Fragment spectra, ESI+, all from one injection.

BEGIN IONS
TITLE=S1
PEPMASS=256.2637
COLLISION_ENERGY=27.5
57.0709 25 C4H9+ loss of C12H25NO
70.0659 24 C4H8N+ loss of C12H26O
71.0861 15 C5H11+ loss of C11H23NO
85.1020 6 C6H13+ loss of C10H21NO
88.0763 101 C4H10NO+ loss of C12H24
102.0916 6 C5H12NO+ loss of C11H22
191.9718 5
256.2635 999 C16H34NO+ (precursor)
END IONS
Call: [M+H]+ of C16H33NO; a weak lead is 4-Dodecylmorpholine, CCCCCCCCCCCCN1CCOCC1 or something close to it. Confidence 0.58.
Possible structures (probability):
- 4-Dodecylmorpholine, CCCCCCCCCCCCN1CCOCC1 as [M+H]+ (58%)
- Lauryldiethanolamine, CCCCCCCCCCCCN(CCO)CCO as [M+H-H2O]+ (13%)
- none of these (29%)

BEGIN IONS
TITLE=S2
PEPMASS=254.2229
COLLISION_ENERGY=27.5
84.0564 73 C3H6N3+ loss of C11H22O
84.0815 124 C5H10N+ loss of C9H18N2O
86.0971 198 C5H12N+ loss of C9H16N2O
100.0762 999 C5H10NO+ loss of C9H18N2
110.0969 214 C7H12N+ loss of C7H16N2O
124.1123 253 C8H14N+ loss of C6H14N2O
126.1280 143 C8H16N+ loss of C6H12N2O
140.1436 67 C9H18N+ loss of C5H10N2O
154.1228 52 C9H16NO+ loss of C5H12N2
166.1227 35
169.1335 74 C9H17N2O+ loss of C5H11N
183.1488 33
185.1645 46 C10H21N2O+ loss of C4H7N
254.2227 701 C14H28N3O+ (precursor)
END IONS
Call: Tentative composition C14H28N3O+. Confidence 0.51.

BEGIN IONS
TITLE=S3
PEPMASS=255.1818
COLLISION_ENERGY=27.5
60.0566 100
70.0660 98 C4H8N+ loss of C8H15N3O2
72.0816 924 C4H10N+ loss of C8H13N3O2
79.0550 73 C6H7+ loss of C6H16N4O2
81.0706 86 C6H9+ loss of C6H14N4O2
97.0656 32
114.1030 82 C5H12N3+ loss of C7H11NO2
123.0862 31
124.0762 152 C7H10NO+ loss of C5H13N3O
125.0598 91 C7H9O2+ loss of C5H14N4
136.0758 69 C8H10NO+ loss of C4H13N3O
138.1028 66 C7H12N3+ loss of C5H11NO2
166.0977 74 C8H12N3O+ loss of C4H11NO
178.1226 146 C11H16NO+ loss of CH7N3O
184.1084 513 C8H14N3O2+ loss of C4H9N
196.1335 52 C11H18NO2+ loss of CH5N3
227.0711 28
238.1552 83 C12H20N3O2+ loss of NH3
238.1803 81
255.1816 999 C12H23N4O2+ (precursor)
END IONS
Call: Likely formula C12H22N4O2 ([M+H]+, ion C12H23N4O2+). Confidence 0.83.

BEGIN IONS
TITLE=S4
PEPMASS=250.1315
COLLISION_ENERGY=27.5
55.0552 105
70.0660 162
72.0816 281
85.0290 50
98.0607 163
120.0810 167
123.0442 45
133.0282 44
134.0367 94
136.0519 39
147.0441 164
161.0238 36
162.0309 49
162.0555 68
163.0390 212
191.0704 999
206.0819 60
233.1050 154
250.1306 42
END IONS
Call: Mass differences fit NH3 to 233.1050. Low-mass fragments fit 120.0810 C8H10N+, 98.0607 C5H8NO+.

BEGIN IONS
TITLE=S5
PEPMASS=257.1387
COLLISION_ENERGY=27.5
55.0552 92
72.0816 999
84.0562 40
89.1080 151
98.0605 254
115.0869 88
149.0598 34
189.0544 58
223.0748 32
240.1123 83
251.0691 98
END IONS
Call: Low-mass fragments fit 115.0869 C5H11N2O+, 98.0605 C5H8NO+, 89.1080 C4H13N2+.

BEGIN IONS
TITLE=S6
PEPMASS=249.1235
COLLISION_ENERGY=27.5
72.0816 999 C4H10N+ loss of C9H7NO3
178.0499 233 C9H8NO3+ loss of C4H9N
190.0499 207 C10H8NO3+ loss of C3H9N
232.0968 732 C13H14NO3+ loss of NH3
249.1232 345 C13H17N2O3+ (precursor)
END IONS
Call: Likely formula C13H16N2O3 ([M+H]+, ion C13H17N2O3+). Confidence 0.82.

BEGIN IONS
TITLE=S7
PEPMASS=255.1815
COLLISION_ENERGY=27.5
72.0816 571 C4H10N+ loss of C8H13N3O2
84.0563 408 C3H6N3+ loss of C9H17NO2
123.0860 21
138.1026 52 C7H12N3+ loss of C5H11NO2
184.1081 685 C8H14N3O2+ loss of C4H9N
238.1553 36 C12H20N3O2+ loss of NH3
255.1814 999 C12H23N4O2+ (precursor)
END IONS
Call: Tentative composition C12H23N4O2+. Confidence 0.52.

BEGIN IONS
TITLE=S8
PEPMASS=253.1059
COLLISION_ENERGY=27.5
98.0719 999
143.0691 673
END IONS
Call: Low-mass fragments fit 98.0719 C4H8N3+. Formula candidates: C7H18N4O4P+ 0.41.

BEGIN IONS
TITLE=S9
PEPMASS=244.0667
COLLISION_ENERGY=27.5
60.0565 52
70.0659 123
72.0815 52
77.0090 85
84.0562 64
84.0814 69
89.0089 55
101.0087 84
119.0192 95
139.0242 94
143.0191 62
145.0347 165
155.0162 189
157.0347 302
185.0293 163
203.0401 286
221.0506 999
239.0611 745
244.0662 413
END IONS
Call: Low-mass fragments fit 84.0562 C3H6N3+.

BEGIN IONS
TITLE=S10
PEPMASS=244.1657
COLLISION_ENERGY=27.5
84.0564 999 C3H6N3+ loss of C8H16O3
85.0535 31
85.0597 92
208.1449 43 C11H18N3O+ loss of 2 H2O
226.1567 503
244.1673 461 C11H22N3O3+ (precursor)
END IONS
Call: Likely formula C11H21N3O3 ([M+H]+, ion C11H22N3O3+). Confidence 0.85.
Possible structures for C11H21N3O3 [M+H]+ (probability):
- CC(C)(O)CCCC(C(=O)O)C1CNC(=N)N1 (43%)
- none of these (57%)

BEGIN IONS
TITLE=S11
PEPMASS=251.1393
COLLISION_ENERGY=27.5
72.0816 37
117.0340 36
145.0286 336
163.0392 164 C9H7O3+ loss of C4H12N2
177.0548 999 C10H9O3+ loss of C3H10N2
234.1126 514 C13H16NO3+ loss of NH3
251.1391 117 C13H19N2O3+ (precursor)
END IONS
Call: Tentatively COc1cc(C=CC(=O)NCCCN)ccc1O (C13H18N2O3, [M+H]+). Confidence 0.51.
Possible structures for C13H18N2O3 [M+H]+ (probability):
- COc1cc(C=CC(=O)NCCCN)ccc1O (51%)
- COc1ccc(C=CC(=O)NCCCN)cc1O (in silico) (5%)
- none of these (44%)

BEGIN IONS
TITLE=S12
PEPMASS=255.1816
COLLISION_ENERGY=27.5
60.0565 96
70.0660 89 C4H8N+ loss of C8H15N3O2
72.0816 913 C4H10N+ loss of C8H13N3O2
79.0550 65 C6H7+ loss of C6H16N4O2
81.0706 70 C6H9+ loss of C6H14N4O2
84.0564 29
114.1030 70 C5H12N3+ loss of C7H11NO2
124.0761 113 C7H10NO+ loss of C5H13N3O
125.0598 76 C7H9O2+ loss of C5H14N4
136.0758 75 C8H10NO+ loss of C4H13N3O
138.1031 33
166.0974 71 C8H12N3O+ loss of C4H11NO
178.1228 176 C11H16NO+ loss of CH7N3O
184.1081 573 C8H14N3O2+ loss of C4H9N
195.1493 33
196.1337 46 C11H18NO2+ loss of CH5N3
220.1694 32
237.1958 33
238.1552 68 C12H20N3O2+ loss of NH3
238.1801 110 C12H22N4O+•
255.1816 999 C12H23N4O2+ (precursor)
END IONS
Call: Likely formula C12H22N4O2 ([M+H]+, ion C12H23N4O2+). Confidence 0.83.

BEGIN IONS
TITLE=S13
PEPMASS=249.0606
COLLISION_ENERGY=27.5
53.0396 50 C4H5+ loss of C5H8O8
55.0188 55 C3H3O+ loss of C6H10O7
57.0345 82 C3H5O+ loss of C6H8O7
61.0294 75 C2H5O2+ loss of C7H8O6
68.9979 37
69.0344 627 C4H5O+ loss of C5H8O7
69.0708 56 C5H9+ loss of C4H4O8
71.0500 83 C4H7O+ loss of C5H6O7
73.0292 60 C3H5O2+ loss of C6H8O6
81.0343 383 C5H5O+ loss of C4H8O7
85.0291 999 C4H5O2+ loss of C5H8O6
87.0084 612 C3H3O3+ loss of C6H10O5
97.0290 467 C5H5O2+ loss of C4H8O6
99.0446 236 C5H7O2+ loss of C4H6O6
105.0188 299 C3H5O4+ loss of C6H8O4
109.0289 316 C6H5O2+ loss of C3H8O6
127.0392 604 C6H7O3+ loss of C3H6O5
129.0183 43 C5H5O4+ loss of C4H8O4
145.0496 106 C6H9O4+ loss of C3H4O4
159.0288 57 C6H7O5+ loss of C3H6O3
231.0498 46 C9H11O7+ loss of H2O
END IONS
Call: [M+H-H2O]+ of C9H14O9; a weak lead is O=C(O)CC(=O)OCC1OC(O)C(O)C(O)C1O or something close to it. Confidence 0.53.
Possible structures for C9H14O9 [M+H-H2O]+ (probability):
- O=C(O)CC(=O)OCC1OC(O)C(O)C(O)C1O (53%)
- O=CC(O)C(O)C(O)C(O)COC(=O)CC(=O)O (4%)
- none of these (43%)

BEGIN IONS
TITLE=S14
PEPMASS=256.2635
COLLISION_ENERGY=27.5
57.0709 32 C4H9+ loss of C12H25NO
70.0658 19 C4H8N+ loss of C12H26O
71.0862 17 C5H11+ loss of C11H23NO
88.0764 97 C4H10NO+ loss of C12H24
102.0917 5 C5H12NO+ loss of C11H22
132.9583 6
191.9718 6
256.2635 999 C16H34NO+ (precursor)
END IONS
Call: [M+H]+ of C16H33NO; a weak lead is 4-Dodecylmorpholine, CCCCCCCCCCCCN1CCOCC1 or something close to it. Class: Organonitrogen compounds. Confidence 0.58.
Possible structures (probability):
- 4-Dodecylmorpholine, CCCCCCCCCCCCN1CCOCC1 as [M+H]+ (58%)
- Lauryldiethanolamine, CCCCCCCCCCCCN(CCO)CCO as [M+H-H2O]+ (13%)
- none of these (29%)

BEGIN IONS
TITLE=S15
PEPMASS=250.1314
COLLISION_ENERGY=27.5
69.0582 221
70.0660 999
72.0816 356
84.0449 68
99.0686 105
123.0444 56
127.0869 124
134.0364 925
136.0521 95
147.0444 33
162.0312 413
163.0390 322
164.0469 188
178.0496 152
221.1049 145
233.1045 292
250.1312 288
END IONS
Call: Mass differences fit NH3 to 233.1045. Low-mass fragments fit 127.0869 C6H11N2O+, 84.0449 C4H6NO+.

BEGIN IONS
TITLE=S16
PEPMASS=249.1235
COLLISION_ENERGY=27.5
72.0816 714 C4H10N+ loss of C9H7NO3
178.0499 999 C9H8NO3+ loss of C4H9N
232.0969 723 C13H14NO3+ loss of NH3
249.1233 517 C13H17N2O3+ (precursor)
END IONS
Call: Likely formula C13H16N2O3 ([M+H]+, ion C13H17N2O3+). Confidence 0.82.

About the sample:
Source given for the study: Selaginella moellendorffii
MS platform: Q Exactive
Study: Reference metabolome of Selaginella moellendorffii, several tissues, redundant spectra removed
